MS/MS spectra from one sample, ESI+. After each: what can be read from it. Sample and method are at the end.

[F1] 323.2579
<peak mz="146.0602" i="100"/>; <peak mz="291.2317" i="68"/> C19H31O2+ (CH4O lost); <peak mz="81.0701" i="47"/> C6H9+; <peak mz="95.0856" i="43"/> C7H11+; <peak mz="93.0700" i="42"/> C7H9+; <peak mz="107.0856" i="39"/> C8H11+; <peak mz="109.1013" i="36"/> C8H13+; <peak mz="83.0858" i="26"/> C6H11+; <peak mz="135.1169" i="25"/> C10H15+; <peak mz="121.1013" i="25"/> C9H13+; <peak mz="79.0544" i="23"/> C6H7+; <peak mz="165.1276" i="21"/> C11H17O+; <peak mz="105.0700" i="19"/> C8H9+; <peak mz="123.1169" i="19"/> C9H15+; <peak mz="125.0963" i="18"/> C8H13O+; <peak mz="119.0857" i="18"/> C9H11+; <peak mz="95.0492" i="17"/> C6H7O+; <peak mz="91.0543" i="15"/> C7H7+; <peak mz="221.1541" i="15"/> C14H21O2+; <peak mz="147.1171" i="15"/> C11H15+; <peak mz="81.0337" i="14"/> C5H5O+; <peak mz="173.0712" i="14"/>; <peak mz="133.1013" i="14"/> C10H13+; <peak mz="97.1012" i="13"/> C7H13+; <peak mz="149.1326" i="12"/> C11H17+; <peak mz="273.2208" i="12"/> C19H29O+ (CH6O2 lost); <peak mz="161.1326" i="11"/> C12H17+; <peak mz="83.0493" i="11"/> C5H7O+; <peak mz="179.1435" i="9"/> C12H19O+; <peak mz="158.0604" i="9"/>; <peak mz="97.0648" i="9"/> C6H9O+; <peak mz="123.0805" i="8"/> C8H11O+; <peak mz="174.0553" i="8"/>; <peak mz="185.1328" i="8"/>; <peak mz="145.1014" i="8"/> C11H13+; <peak mz="163.1121" i="8"/> C11H15O+.
Annotation: Likely formula C20H34O3 ([M+H]+, ion C20H35O3+). Observed at 13.7 min.
Candidates for C20H34O3 [M+H]+, with the chance of each: CCCCCCc1ccc(CCCCCCCCC(=O)OC)o1 (in silico) (0.06); something else (0.94)

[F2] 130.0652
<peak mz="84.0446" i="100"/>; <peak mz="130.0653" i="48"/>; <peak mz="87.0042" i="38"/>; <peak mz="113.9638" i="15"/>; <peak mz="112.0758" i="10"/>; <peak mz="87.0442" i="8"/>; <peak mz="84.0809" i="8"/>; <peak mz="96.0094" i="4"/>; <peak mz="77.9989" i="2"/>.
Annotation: Composition C9H8N+; not identified further. Possibly formed in the source. Much of the strong signal is not assigned to this ion. Observed at 13.8 min.

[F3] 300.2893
<peak mz="300.2895" i="100"/> precursor; <peak mz="283.2631" i="83"/> C18H35O2+ (NH3 lost); <peak mz="71.0859" i="40"/> C5H11+; <peak mz="95.0856" i="33"/> C7H11+; <peak mz="282.2789" i="31"/> C18H36NO+ (H2O lost); <peak mz="85.1014" i="27"/> C6H13+; <peak mz="81.0701" i="23"/> C6H9+; <peak mz="109.1013" i="15"/> C8H13+; <peak mz="83.0858" i="13"/> C6H11+; <peak mz="97.1012" i="7"/> C7H13+; <peak mz="123.1171" i="7"/> C9H15+; <peak mz="239.2363" i="5"/> C16H31O+ (C2H7NO lost).
Annotation: [M+H]+ of C18H37NO2; probably Palmitoylethanolamide, CCCCCCCCCCCCCCCC(=O)NCCO or a near isomer. Likely class: Organonitrogen compounds. Observed at 13.7 min.
Candidates for C18H37NO2 [M+H]+, with the chance of each: Palmitoylethanolamide, CCCCCCCCCCCCCCCC(=O)NCCO (0.75); 2-aminoethyl hexadecanoate, CCCCCCCCCCCCCCCC(=O)OCCN (0.04); something else (0.21)

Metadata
Sample origin: Solanum lycopersicum
MS platform: Q Exactive
Method: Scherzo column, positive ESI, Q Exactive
Material: Mesocarp
Extract: methanol-water (1:1)
Title: Tomato Endophyte Positive Mode
